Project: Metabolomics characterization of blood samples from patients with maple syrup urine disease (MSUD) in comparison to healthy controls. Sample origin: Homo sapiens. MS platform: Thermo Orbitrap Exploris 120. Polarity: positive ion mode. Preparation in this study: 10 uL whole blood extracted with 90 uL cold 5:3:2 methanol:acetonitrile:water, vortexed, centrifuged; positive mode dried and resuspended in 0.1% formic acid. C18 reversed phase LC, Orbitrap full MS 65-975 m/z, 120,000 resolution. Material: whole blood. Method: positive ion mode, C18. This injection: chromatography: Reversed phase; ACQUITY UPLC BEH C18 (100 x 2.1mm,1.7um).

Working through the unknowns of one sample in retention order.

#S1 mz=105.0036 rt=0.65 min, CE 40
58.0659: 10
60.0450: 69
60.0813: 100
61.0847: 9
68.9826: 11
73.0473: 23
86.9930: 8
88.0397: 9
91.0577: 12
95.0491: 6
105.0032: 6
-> Unassigned. The spectrum may be mixed.

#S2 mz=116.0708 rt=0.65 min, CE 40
70.0656: 100 "C4H8N+ (CH2O2 lost)"
71.0690: 5
116.0706: 20 "C5H10NO2+ (precursor)"
-> Ion formula C5H10NO2+; adduct and structure open. Possibly formed in the source.

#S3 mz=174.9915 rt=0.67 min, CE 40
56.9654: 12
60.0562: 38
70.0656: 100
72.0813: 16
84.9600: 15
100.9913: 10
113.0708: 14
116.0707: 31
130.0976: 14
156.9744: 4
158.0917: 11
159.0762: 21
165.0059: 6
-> Probably not a sample metabolite as such: calcium adduct ion, CaC4H7O5+. The spectrum may be mixed.

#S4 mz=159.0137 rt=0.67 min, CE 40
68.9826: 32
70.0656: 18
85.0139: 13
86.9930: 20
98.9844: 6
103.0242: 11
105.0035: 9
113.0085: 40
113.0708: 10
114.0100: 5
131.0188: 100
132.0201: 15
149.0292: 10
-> Losses from the precursor: CO to 131.0188, CH2O2 to 113.0085. The spectrum may be mixed.

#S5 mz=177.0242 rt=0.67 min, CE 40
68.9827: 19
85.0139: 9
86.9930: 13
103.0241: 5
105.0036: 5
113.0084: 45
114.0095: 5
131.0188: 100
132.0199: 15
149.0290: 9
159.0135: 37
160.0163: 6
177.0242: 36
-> Probably not a sample metabolite as such: magnesium adduct ion, MgC4H9O6+.

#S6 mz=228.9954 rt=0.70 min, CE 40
70.0656: 10
138.9639: 23 "C3NaO5+ (C3H6O3 lost)"
156.9747: 41 "C3H2NaO6+ (C3H4O2 lost)"
157.9753: 4
164.9791: 14
174.9867: 6 "C5H3O7+ (CH3NaO lost)"
182.9901: 100 "C5H4NaO6+ (CH2O2 lost)"
183.9905: 13
201.0000: 24 "C5H6NaO7+ (CO lost)"
210.9852: 21 "C6H4NaO7+ (H2O lost)"
228.9956: 47 "C6H6NaO8+ (precursor)"
-> Tentative composition C6H6NaO8+. Likely class: Carboxylic acids and derivatives.
Candidates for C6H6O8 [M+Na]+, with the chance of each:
O=COC(CC(=O)O)(C(=O)O)C(=O)O (in silico) 0.13
2,3-diformyloxybutanedioic acid, O=COC(C(=O)O)C(OC=O)C(=O)O 0.04
something else 0.83

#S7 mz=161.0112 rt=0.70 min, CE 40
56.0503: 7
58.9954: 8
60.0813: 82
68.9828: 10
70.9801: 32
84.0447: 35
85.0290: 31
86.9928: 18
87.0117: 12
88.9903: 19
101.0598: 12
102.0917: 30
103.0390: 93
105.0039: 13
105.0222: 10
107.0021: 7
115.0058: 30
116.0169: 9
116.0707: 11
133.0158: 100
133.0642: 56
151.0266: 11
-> Tentative composition C6H6KN2O+. Another ion of the same compound would help confirm this. Some main peaks are unassigned, so the spectrum may be mixed. The spectrum may be mixed.

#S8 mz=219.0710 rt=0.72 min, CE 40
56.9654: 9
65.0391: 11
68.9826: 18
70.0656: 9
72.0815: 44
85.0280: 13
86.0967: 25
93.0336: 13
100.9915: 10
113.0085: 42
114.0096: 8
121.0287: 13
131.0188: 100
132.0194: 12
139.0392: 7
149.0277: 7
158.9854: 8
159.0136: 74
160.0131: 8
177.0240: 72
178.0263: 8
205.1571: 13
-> Losses from the precursor: C3H6 to 177.0240. Small ions: 65.0391 C5H5+.

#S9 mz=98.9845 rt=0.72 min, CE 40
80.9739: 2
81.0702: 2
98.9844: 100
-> Ion formula H4O4P+; adduct and structure open. Possibly formed in the source.

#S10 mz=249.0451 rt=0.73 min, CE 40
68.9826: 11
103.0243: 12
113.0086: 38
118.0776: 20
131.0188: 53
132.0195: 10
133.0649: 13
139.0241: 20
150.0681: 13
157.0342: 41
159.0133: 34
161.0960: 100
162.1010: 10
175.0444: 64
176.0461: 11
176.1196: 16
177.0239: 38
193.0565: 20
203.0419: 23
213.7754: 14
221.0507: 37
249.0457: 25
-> Losses from the precursor: CO to 221.0507, C2H2O3 to 175.0444, C6H12O6 to 68.9826.

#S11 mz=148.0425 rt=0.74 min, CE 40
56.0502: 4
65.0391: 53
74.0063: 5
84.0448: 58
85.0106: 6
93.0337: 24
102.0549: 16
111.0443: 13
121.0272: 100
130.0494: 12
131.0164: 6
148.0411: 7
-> Tentative composition C5H10NO2S+. Some main peaks are unassigned, so the spectrum may be mixed. The spectrum may be mixed.

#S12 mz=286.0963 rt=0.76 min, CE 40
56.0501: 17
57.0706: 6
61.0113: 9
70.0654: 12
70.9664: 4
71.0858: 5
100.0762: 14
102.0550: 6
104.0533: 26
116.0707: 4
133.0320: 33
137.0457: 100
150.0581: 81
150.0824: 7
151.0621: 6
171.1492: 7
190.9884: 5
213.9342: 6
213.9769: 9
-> Formula candidates: C10H16N5O3S+ (79% of fragment height). Top candidate: [M+H]+ of C10H15N5O3S. Under C10H16N5O3S+: fragment formulas: 150.0581 C5H12NO2S+, 137.0457 C5H5N4O+, 133.0320 C5H9O2S+, 116.0707 C5H10NO2+, 104.0533 C4H10NS+, 102.0550 C4H8NO2+, 100.0762 C5H10NO+, 71.0858 C5H11+, 70.0654 C4H8N+, 61.0113 C2H5S+, 57.0706 C4H9+, 56.0501 C3H6N+.

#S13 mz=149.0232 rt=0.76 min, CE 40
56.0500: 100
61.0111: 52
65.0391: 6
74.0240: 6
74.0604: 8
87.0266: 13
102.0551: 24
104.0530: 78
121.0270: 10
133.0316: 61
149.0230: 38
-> Tentative composition C8H5O3+. Possibly formed in the source. Some main peaks are unassigned, so the spectrum may be mixed.

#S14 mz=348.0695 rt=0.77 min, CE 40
97.0289: 7 "C5H5O2+"
136.0615: 100
137.0430: 5
348.0696: 15 "C10H15N5O7P+ (precursor)"
-> [M+H]+ of C10H14N5O7P, probably adenosine 5'-monophosphate, Nc1ncnc2c1ncn2C1OC(COP(=O)(O)O)C(O)C1O. Likely class: Purine nucleotides.
Candidates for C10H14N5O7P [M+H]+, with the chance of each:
adenosine 5'-monophosphate, Nc1ncnc2c1ncn2C1OC(COP(=O)(O)O)C(O)C1O 0.79
2'-Adenylic acid, Nc1ncnc2c1ncn2C1OC(CO)C(O)C1OP(=O)(O)O 0.05
3'-AMP, Nc1ncnc2c1ncn2C1OC(CO)C(OP(=O)(O)O)C1O 0.04
7-(5-O-phosphono-ribofuranosyl)-7H-purin-2-amine, N=c1nc2ncn(C3OC(COP(=O)(O)O)C(O)C3O)c2c[nH]1 0.03
something else 0.09

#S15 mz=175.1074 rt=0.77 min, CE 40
55.0549: 7 "C4H7+"
56.9654: 11
60.0562: 42
70.0655: 100 "C4H8N+"
72.0812: 66 "C4H10N+"
74.0243: 8 "C2H4NO2+"
84.9600: 16
88.0396: 19 "C3H6NO2+ (C4H9NO lost)"
100.9914: 10
112.0868: 4
113.0711: 10 "C5H9N2O+ (C2H6O2 lost)"
116.0346: 6 "C4H6NO3+ (C3H9N lost)"
116.0706: 37 "C5H10NO2+ (C2H5NO lost)"
130.0977: 16
131.0185: 4
134.0444: 16
156.9755: 6
157.0345: 6
158.0918: 12
159.0754: 13
165.0059: 5
-> [M+H]+ of C7H14N2O3; a weak lead is Gly-Val, CC(C)C(NC(=O)CN)C(=O)O or something close to it. Likely class: Carboxylic acids and derivatives. This scan alone may not settle the call. The spectrum may be mixed.
Candidates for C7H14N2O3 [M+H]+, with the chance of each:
Gly-Val, CC(C)C(NC(=O)CN)C(=O)O 0.40
something else 0.60
